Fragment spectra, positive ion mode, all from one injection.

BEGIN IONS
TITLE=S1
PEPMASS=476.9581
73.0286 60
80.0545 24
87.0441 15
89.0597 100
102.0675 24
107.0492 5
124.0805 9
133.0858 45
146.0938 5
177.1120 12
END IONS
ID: Low-mass fragments fit 89.0597 C4H9O2+, 87.0441 C4H7O2+, 73.0286 C3H5O2+. Commonly read as 89.0597 (polyethylene glycol unit), though other structures fit. RT 137 s.

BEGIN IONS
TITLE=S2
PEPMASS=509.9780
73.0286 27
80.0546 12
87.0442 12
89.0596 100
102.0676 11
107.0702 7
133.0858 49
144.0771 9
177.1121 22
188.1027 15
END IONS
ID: Low-mass fragments fit 144.0771 C5H10N3O2+, 107.0702 C4H11O3+, 89.0596 C4H9O2+, 87.0442 C4H7O2+, 73.0286 C3H5O2+. Commonly read as 89.0596 (polyethylene glycol unit), though other structures fit. RT 139 s.

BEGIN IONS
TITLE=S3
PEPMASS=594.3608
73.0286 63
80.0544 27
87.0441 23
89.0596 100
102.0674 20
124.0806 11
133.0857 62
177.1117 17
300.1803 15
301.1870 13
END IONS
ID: Low-mass fragments fit 89.0596 C4H9O2+, 87.0441 C4H7O2+, 73.0286 C3H5O2+. Commonly read as 89.0596 (polyethylene glycol unit), though other structures fit. RT 147 s.

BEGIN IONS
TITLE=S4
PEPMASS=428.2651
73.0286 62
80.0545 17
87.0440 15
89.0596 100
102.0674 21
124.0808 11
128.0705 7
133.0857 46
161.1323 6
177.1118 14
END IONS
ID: Low-mass fragments fit 161.1323 C12H17+, 128.0705 C6H10NO2+, 89.0596 C4H9O2+, 87.0440 C4H7O2+, 73.0286 C3H5O2+. Commonly read as 89.0596 (polyethylene glycol unit), though other structures fit. Candidate ion formulas, none certain: C22H38NO7+, score 0.28. RT 143 s.

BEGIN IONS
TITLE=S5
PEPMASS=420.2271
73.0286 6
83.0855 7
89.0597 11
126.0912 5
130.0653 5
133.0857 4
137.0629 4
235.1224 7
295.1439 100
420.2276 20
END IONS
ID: Low-mass fragments fit 130.0653 C9H8N+, 126.0912 C7H12NO+, 89.0597 C4H9O2+, 83.0855 C6H11+, 73.0286 C3H5O2+. RT 138 s.

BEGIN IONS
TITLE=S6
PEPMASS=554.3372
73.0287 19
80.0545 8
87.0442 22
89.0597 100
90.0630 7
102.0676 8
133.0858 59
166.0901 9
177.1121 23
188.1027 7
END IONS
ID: Low-mass fragments fit 89.0597 C4H9O2+, 87.0442 C4H7O2+, 73.0287 C3H5O2+. Commonly read as 89.0597 (polyethylene glycol unit), though other structures fit. RT 143 s.

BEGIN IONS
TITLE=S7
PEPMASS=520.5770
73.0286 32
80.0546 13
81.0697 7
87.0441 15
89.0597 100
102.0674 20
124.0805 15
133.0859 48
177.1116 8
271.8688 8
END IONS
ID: Low-mass fragments fit 89.0597 C4H9O2+, 87.0441 C4H7O2+, 81.0697 C6H9+, 73.0286 C3H5O2+. Commonly read as 89.0597 (polyethylene glycol unit), though other structures fit. RT 152 s.

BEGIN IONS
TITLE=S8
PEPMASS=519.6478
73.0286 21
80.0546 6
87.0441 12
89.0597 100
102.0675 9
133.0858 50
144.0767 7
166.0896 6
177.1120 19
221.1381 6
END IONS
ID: Low-mass fragments fit 144.0767 C5H10N3O2+, 89.0597 C4H9O2+, 87.0441 C4H7O2+, 73.0286 C3H5O2+. Commonly read as 89.0597 (polyethylene glycol unit), though other structures fit. RT 138 s.

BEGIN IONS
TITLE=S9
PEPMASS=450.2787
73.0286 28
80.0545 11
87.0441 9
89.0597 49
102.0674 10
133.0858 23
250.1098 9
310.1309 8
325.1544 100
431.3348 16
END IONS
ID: Low-mass fragments fit 89.0597 C4H9O2+, 87.0441 C4H7O2+, 73.0286 C3H5O2+. Commonly read as 89.0597 (polyethylene glycol unit), though other structures fit. RT 144 s.

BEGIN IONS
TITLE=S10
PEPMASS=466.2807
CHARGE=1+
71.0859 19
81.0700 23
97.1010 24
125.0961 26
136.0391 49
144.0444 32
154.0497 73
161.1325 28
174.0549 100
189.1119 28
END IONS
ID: Candidate ion formulas, none certain: C25H40NO7+, score 0.53. Under C25H40NO7+: fragment formulas: 189.1119 C9H17O4+, 174.0549 C10H8NO2+, 161.1325 C12H17+, 154.0497 C7H8NO3+, 125.0961 C8H13O+, 97.1010 C7H13+, 81.0700 C6H9+, 71.0859 C5H11+. RT 158 s.

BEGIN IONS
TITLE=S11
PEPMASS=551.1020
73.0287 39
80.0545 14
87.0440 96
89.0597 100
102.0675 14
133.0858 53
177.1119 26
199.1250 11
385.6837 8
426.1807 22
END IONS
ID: Low-mass fragments fit 89.0597 C4H9O2+, 87.0440 C4H7O2+, 73.0287 C3H5O2+. Commonly read as 89.0597 (polyethylene glycol unit), though other structures fit. Candidate ion formulas, none certain: C18H24N4O14P+, score 0.30; C17H28O18P+, score 0.16. RT 155 s.

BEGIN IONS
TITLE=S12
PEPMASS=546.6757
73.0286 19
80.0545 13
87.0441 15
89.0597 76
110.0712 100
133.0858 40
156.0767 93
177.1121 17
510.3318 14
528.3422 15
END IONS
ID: Low-mass fragments fit 156.0767 C6H10N3O2+, 110.0712 C5H8N3+, 89.0597 C4H9O2+, 87.0441 C4H7O2+, 73.0286 C3H5O2+. Commonly read as 110.0712 (histidine immonium), 89.0597 (polyethylene glycol unit), though other structures fit. RT 142 s.

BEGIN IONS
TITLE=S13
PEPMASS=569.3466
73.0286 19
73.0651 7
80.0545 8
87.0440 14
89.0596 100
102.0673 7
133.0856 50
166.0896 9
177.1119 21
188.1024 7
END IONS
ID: Ion formula probably C34H49O7+. This ion alone may not settle the call. (p = 0.57). RT 142 s.
Annotated peaks: m/z 73.0286 C3H5O2+; m/z 73.0651 C4H9O+; m/z 87.0440 C4H7O2+

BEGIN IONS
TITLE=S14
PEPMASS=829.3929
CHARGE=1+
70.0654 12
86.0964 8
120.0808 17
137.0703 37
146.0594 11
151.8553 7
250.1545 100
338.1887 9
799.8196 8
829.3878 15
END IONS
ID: Low-mass fragments fit 120.0808 C8H10N+, 86.0964 C5H12N+, 70.0654 C4H8N+. Commonly read as 120.0808 (phenylalanine immonium), though other structures fit. RT 158 s.

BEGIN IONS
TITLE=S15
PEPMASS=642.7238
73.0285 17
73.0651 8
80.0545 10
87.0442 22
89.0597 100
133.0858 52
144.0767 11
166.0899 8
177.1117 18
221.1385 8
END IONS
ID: Low-mass fragments fit 144.0767 C5H10N3O2+, 89.0597 C4H9O2+, 87.0442 C4H7O2+, 73.0651 C4H9O+, 73.0285 C3H5O2+. Commonly read as 89.0597 (polyethylene glycol unit), though other structures fit. RT 148 s.

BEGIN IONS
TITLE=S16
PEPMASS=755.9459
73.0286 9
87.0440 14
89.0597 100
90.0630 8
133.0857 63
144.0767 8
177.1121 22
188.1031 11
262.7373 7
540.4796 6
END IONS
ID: Low-mass fragments fit 144.0767 C5H10N3O2+, 89.0597 C4H9O2+, 87.0440 C4H7O2+, 73.0286 C3H5O2+. Commonly read as 89.0597 (polyethylene glycol unit), though other structures fit. RT 138 s.

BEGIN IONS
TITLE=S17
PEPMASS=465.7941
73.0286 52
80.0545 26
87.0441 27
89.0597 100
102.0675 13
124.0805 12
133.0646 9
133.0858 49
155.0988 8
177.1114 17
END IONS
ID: Low-mass fragments fit 89.0597 C4H9O2+, 87.0441 C4H7O2+, 73.0286 C3H5O2+. Commonly read as 89.0597 (polyethylene glycol unit), though other structures fit. RT 148 s.

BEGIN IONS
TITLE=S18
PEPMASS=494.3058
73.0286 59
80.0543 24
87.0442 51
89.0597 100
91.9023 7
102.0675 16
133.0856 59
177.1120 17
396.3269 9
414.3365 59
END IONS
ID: Low-mass fragments fit 89.0597 C4H9O2+, 87.0442 C4H7O2+, 73.0286 C3H5O2+. Commonly read as 89.0597 (polyethylene glycol unit), though other structures fit. RT 150 s.

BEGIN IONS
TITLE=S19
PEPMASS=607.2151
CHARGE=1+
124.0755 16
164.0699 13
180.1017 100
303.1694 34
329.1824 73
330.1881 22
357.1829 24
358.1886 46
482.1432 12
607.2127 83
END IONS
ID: Low-mass fragments fit 124.0755 C7H10NO+. RT 152 s.

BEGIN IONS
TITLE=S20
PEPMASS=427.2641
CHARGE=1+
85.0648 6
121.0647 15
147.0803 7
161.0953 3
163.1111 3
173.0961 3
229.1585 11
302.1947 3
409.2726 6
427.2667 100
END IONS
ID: Low-mass fragments fit 121.0647 C8H9O+, 85.0648 C5H9O+. RT 153 s.

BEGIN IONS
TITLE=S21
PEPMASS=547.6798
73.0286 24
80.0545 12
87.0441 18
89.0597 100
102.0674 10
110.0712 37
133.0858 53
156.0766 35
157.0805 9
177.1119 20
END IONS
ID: Low-mass fragments fit 156.0766 C6H10N3O2+, 110.0712 C5H8N3+, 89.0597 C4H9O2+, 87.0441 C4H7O2+, 73.0286 C3H5O2+. Commonly read as 110.0712 (histidine immonium), 89.0597 (polyethylene glycol unit), though other structures fit. RT 142 s.

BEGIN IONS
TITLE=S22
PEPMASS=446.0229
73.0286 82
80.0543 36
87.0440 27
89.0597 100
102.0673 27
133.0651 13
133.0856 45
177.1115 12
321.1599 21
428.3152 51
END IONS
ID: Low-mass fragments fit 89.0597 C4H9O2+, 87.0440 C4H7O2+, 73.0286 C3H5O2+. Commonly read as 89.0597 (polyethylene glycol unit), though other structures fit. RT 146 s.

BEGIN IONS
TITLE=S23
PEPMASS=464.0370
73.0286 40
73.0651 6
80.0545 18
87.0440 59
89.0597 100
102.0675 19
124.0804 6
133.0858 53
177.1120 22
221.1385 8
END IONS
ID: Low-mass fragments fit 89.0597 C4H9O2+, 87.0440 C4H7O2+, 73.0651 C4H9O+, 73.0286 C3H5O2+. Commonly read as 89.0597 (polyethylene glycol unit), though other structures fit. RT 146 s.

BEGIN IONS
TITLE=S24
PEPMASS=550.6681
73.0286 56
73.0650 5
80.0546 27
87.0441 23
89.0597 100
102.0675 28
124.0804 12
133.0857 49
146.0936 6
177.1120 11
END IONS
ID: Low-mass fragments fit 89.0597 C4H9O2+, 87.0441 C4H7O2+, 73.0286 C3H5O2+. Commonly read as 89.0597 (polyethylene glycol unit), though other structures fit. RT 143 s.

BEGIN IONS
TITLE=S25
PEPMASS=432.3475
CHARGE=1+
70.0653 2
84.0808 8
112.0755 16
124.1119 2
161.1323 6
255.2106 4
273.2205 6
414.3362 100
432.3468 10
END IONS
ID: Tentatively CC1CNC2C(C)C3C(CC4C5CCC6CC(O)CCC6(C)C5CCC43C)OC2(O)C1 or a related isomer (C27H45NO3, [M+H]+). (p = 0.51). RT 157 s.
Annotated peaks: m/z 84.0808 C5H10N+; m/z 112.0755 C6H10NO+; m/z 161.1323 C12H17+; m/z 255.2106 C19H27+; m/z 273.2205 C19H29O+; m/z 414.3362 C27H44NO2+ (loss of H2O); m/z 432.3468 C27H46NO3+ precursor
Structure candidates for C27H45NO3 [M+H]+, most likely first: CC1CNC2C(C)C3C(CC4C5CCC6CC(O)CCC6(C)C5CCC43C)OC2(O)C1 (0.18); CC1CNC2(CC1O)OC1CC3C4CCC5CC(O)CCC5(C)C4CCC3(C)C1C2C (0.06); Peimine, CC1CCC2N(C1)CC1C3CC4C(CC(O)C5CC(O)CCC54C)C3CCC1C2(C)O (0.03); none of these (0.73)

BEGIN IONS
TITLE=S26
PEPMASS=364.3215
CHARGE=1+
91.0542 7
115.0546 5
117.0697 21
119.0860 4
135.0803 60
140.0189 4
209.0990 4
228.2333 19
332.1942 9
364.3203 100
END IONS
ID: Ion C23H42NO2+, likely [M]+ of C23H42NO2; structure open. Likely class: Benzene and substituted derivatives. (p = 0.81). RT 156 s.
Annotated peaks: m/z 91.0542 C7H7+; m/z 115.0546 C9H7+; m/z 117.0697 C9H9+; m/z 119.0860 C9H11+; m/z 135.0803 C9H11O+; m/z 364.3203 C23H42NO2+ precursor

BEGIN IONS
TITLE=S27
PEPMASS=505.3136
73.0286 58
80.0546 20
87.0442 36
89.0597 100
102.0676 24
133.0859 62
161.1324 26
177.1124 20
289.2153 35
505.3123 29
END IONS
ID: Candidate ion formulas, none certain: C27H46NaO7+, score 0.59. Top candidate: [M+Na]+ of C27H46O7. Under C27H46NaO7+: fragments: 289.2153 C19H29O2+, 161.1324 C12H17+, 87.0442 C4H7O2+, 73.0286 C3H5O2+. RT 151 s.

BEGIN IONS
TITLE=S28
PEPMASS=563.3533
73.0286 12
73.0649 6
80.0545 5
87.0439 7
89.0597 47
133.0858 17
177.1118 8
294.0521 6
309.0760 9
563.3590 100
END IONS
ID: Low-mass fragments fit 89.0597 C4H9O2+, 87.0439 C4H7O2+, 73.0649 C4H9O+, 73.0286 C3H5O2+. Commonly read as 89.0597 (polyethylene glycol unit), though other structures fit. Candidate ion formulas, none certain: C27H51N2O10+, score 0.44. RT 153 s.

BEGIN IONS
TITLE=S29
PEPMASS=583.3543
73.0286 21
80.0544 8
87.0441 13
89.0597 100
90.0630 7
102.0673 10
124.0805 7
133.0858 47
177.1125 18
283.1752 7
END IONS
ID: Low-mass fragments fit 89.0597 C4H9O2+, 87.0441 C4H7O2+, 73.0286 C3H5O2+. Commonly read as 89.0597 (polyethylene glycol unit), though other structures fit. RT 146 s.

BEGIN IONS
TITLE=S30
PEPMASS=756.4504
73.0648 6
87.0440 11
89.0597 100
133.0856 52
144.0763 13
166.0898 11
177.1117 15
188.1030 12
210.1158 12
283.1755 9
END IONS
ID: Low-mass fragments fit 144.0763 C5H10N3O2+, 89.0597 C4H9O2+, 87.0440 C4H7O2+, 73.0648 C4H9O+. Commonly read as 89.0597 (polyethylene glycol unit), though other structures fit. RT 137 s.

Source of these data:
Organisms in the study include: Homo sapiens, Solanum lycopersicum
Instrument: Q Exactive
Study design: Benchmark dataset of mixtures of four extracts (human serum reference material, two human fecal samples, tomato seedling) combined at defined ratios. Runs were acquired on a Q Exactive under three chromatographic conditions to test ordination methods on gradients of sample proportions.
Run details: method: C18-RTshift chromatography, positive mode, Q Exactive; extract: 70/30 methanol/water, SPE; material: mixture of extracts; group: mixture percent fecal 1_fecal 2_tomato_serum: 75_0_0_25
Study: Gradient benchmark dataset for ordination methods (q-Orbitrap data only)
